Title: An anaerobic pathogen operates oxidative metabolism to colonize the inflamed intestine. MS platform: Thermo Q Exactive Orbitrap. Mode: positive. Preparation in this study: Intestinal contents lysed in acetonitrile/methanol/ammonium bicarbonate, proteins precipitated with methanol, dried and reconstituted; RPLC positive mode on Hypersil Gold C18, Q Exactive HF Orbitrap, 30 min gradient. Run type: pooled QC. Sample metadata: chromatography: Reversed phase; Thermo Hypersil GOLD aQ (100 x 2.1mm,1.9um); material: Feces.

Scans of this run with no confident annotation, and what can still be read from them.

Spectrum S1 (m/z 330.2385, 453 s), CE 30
262.9955:9 209.8845:20 201.1236:9[C9H17N2O3+ loss of C7H15NO] 199.1441:74[C10H19N2O2+ loss of C6H13NO2] 171.1496:68[C9H19N2O+ loss of C7H13NO3] 132.1017:17[C6H14NO2+ loss of C10H18N2O2] 129.1033:11[C6H13N2O+] 120.0811:16[C8H10N+] 116.0700:11[C5H10NO2+] 86.0968:46[C5H12N+] 84.0813:23[C5H10N+] 72.0808:100[C4H10N+] 70.0653:39[C4H8N+]
Result: C16H32N3O4+; most likely C16H31N3O4 as [M+H]+. No structure assigned. Confidence 0.95.
Ranked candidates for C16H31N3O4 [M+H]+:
- Val-Val-Leu, CC(C)CC(NC(=O)C(NC(=O)C(N)C(C)C)C(C)C)C(=O)O 0.29
- Val-Val-Ile, CCC(C)C(NC(=O)C(NC(=O)C(N)C(C)C)C(C)C)C(=O)O 0.18
- not listed 0.53

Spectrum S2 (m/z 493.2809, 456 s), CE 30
493.2821:100[C28H37N4O4+ (precursor)] 265.0860:20[C17H13O3+] 263.1396:11[C14H19N2O3+] 251.0705:7[C16H11O3+] 229.2032:6[C11H25N4O+] 155.1180:10[C8H15N2O+] 136.0754:7[C8H10NO+] 129.1023:7[C6H13N2O+] 120.0812:4[C8H10N+] 116.0707:5[C5H10NO2+] 86.0969:23[C5H12N+] 84.0812:11[C5H10N+] 72.0807:7[C4H10N+] 70.0653:15[C4H8N+]
Result: Tentative composition C28H37N4O4+. Confidence 0.50.
Ranked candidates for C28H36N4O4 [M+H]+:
- O=C1C2c3cc(ccc3OC2c2ccc(O)cc2)C2CC(O)=NCCCN1CCCCNCCCN2 0.21
- not listed 0.79

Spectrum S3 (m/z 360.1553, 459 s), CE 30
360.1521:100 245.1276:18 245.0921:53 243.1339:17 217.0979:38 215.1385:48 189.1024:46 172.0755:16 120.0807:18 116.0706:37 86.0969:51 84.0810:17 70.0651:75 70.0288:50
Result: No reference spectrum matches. Candidate ion formulas, none certain: C18H22N3O5+, score 0.76. If right, neutral C18H21N3O5, [M+H]+. Assuming C18H22N3O5+: assigned ions: 245.0921 C13H13N2O3+, 217.0979 C12H13N2O2+, 189.1024 C11H13N2O+, 172.0755 C11H10NO+, 120.0807 C8H10N+, 116.0706 C5H10NO2+, 86.0969 C5H12N+, 84.0810 C5H10N+, 70.0651 C4H8N+, 70.0288 C3H4NO+.

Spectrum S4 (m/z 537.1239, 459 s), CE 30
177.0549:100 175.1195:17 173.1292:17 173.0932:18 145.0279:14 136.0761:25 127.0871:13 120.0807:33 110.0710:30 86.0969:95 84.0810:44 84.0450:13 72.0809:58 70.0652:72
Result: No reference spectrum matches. Formula: undetermined. Fragments with one fitting formula: 173.1292 C8H17N2O2+, 136.0761 C8H10NO+, 127.0871 C6H11N2O+, 120.0807 C8H10N+, 110.0710 C5H8N3+, 86.0969 C5H12N+, 84.0810 C5H10N+, 84.0450 C4H6NO+, 72.0809 C4H10N+, 70.0652 C4H8N+. The spectrum may be mixed.

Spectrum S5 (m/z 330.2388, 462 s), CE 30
231.1707:10[C11H23N2O3+ loss of C5H9NO] 199.1444:67[C10H19N2O2+ loss of C6H13NO2] 199.1237:3 171.1493:67[C9H19N2O+ loss of C7H13NO3] 170.0609:3 159.0924:4 132.1021:4 129.1024:3 120.0804:4 86.0969:16[C5H12N+] 84.0814:6[C5H10N+] 72.0808:100[C4H10N+] 70.0653:6[C4H8N+] 55.0547:3
Result: C16H32N3O4+; most likely C16H31N3O4 as [M+H]+. No structure assigned. Confidence 0.98.
Ranked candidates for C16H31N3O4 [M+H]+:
- Val-Val-Leu, CC(C)CC(NC(=O)C(NC(=O)C(N)C(C)C)C(C)C)C(=O)O 0.29
- Val-Val-Ile, CCC(C)C(NC(=O)C(NC(=O)C(N)C(C)C)C(C)C)C(=O)O 0.18
- not listed 0.53

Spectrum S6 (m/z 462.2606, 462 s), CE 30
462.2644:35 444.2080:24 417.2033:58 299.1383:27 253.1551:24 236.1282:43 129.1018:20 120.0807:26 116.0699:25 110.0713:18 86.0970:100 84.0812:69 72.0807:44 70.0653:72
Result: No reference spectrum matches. Candidate ion formulas, none certain: C24H36N3O6+, score 0.13. Mass differences fit C2H7N to 417.2033. Fragments with one fitting formula: 120.0807 C8H10N+, 110.0713 C5H8N3+, 86.0970 C5H12N+, 84.0812 C5H10N+, 72.0807 C4H10N+, 70.0653 C4H8N+.

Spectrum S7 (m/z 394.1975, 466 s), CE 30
394.1985:16[C19H28N3O6+ (precursor)] 281.1134:28[C13H17N2O5+ loss of C6H11NO] 263.1025:9[C13H15N2O4+ loss of C6H13NO2] 235.1080:8[C12H15N2O3+ loss of C7H13NO3] 229.1186:53[C10H17N2O4+ loss of C9H11NO2] 201.1235:20[C9H17N2O3+ loss of C10H11NO3] 185.1656:6[C10H21N2O+] 183.1135:9[C9H15N2O2+] 166.0863:32[C9H12NO2+] 120.0808:38[C8H10N+] 86.0969:100[C5H12N+] 84.0814:8[C5H10N+] 72.0808:14[C4H10N+] 70.0652:6[C4H8N+]
Result: C19H28N3O6+; most likely C19H27N3O6 as [M+H]+. No structure assigned. Confidence 0.99.
Ranked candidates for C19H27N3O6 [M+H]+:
- Ile-Asp-Phe, CCC(C)C(N)C(=O)NC(CC(=O)O)C(=O)NC(Cc1ccccc1)C(=O)O 0.30
- Leu-Asp-Phe, CC(C)CC(N)C(=O)NC(CC(=O)O)C(=O)NC(Cc1ccccc1)C(=O)O 0.12
- not listed 0.58

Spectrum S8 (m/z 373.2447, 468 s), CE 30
355.2339:47[C17H31N4O4+ loss of H2O] 242.1499:16[C11H20N3O3+ loss of C6H13NO2] 224.1391:15[C11H18N3O2+ loss of C6H15NO3] 214.1552:17[C10H20N3O2+ loss of C7H13NO3] 197.1290:26[C10H17N2O2+ loss of C7H16N2O3] 196.1447:30[C10H18N3O+ loss of C7H15NO4] 173.1291:12[C8H17N2O2+] 132.1020:50[C6H14NO2+] 129.1023:11[C6H13N2O+] 86.0969:100[C5H12N+] 84.0814:12[C5H10N+] 84.0447:8[C4H6NO+] 83.0608:10[C4H7N2+] 72.0808:16[C4H10N+]
Result: [M+H]+ of C17H32N4O5; a weak lead is Gln-Leu-Ile, CCC(C)C(NC(=O)C(CC(C)C)NC(=O)C(N)CCC(N)=O)C(=O)O or something close to it. Confidence 0.52.
Ranked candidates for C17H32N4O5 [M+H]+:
- Gln-Ile-Leu, CCC(C)C(NC(=O)C(N)CCC(N)=O)C(=O)NC(CC(C)C)C(=O)O 0.08
- Gln-Leu-Ile, CCC(C)C(NC(=O)C(CC(C)C)NC(=O)C(N)CCC(N)=O)C(=O)O 0.05
- Gln-Leu-Leu, CC(C)CC(NC(=O)C(CC(C)C)NC(=O)C(N)CCC(N)=O)C(=O)O 0.05
- not listed 0.82
